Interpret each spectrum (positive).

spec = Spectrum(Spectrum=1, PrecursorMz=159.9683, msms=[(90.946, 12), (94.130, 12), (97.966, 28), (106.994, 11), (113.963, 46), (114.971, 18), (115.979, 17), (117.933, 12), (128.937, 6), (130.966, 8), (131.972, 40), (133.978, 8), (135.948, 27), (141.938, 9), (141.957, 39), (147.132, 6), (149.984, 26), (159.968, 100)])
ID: Likely inorganic or metal-containing ion. A better scan would help confirm this. Retention 1.9 min.

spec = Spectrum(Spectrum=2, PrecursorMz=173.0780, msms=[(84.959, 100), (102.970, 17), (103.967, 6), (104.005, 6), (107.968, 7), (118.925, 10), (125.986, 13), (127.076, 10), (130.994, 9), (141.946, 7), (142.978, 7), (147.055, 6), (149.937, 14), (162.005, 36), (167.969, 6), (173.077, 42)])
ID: Likely inorganic or metal-containing ion. A better scan would help confirm this. Retention 1.9 min.

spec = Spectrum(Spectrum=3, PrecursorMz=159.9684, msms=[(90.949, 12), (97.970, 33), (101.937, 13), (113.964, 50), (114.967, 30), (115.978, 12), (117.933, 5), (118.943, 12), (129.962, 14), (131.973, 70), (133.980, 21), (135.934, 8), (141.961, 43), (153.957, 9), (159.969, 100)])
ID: Likely inorganic or metal-containing ion. Retention 1.9 min.

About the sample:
MS platform: maXis
Study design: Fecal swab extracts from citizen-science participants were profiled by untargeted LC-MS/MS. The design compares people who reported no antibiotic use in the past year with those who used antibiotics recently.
Run type: blank
Method: RP C18 LC-MS/MS positive, maXis qTOF
Study: AMG 500 antibiotics 09222016
Tags: Fecal, American Gut, antibiotic
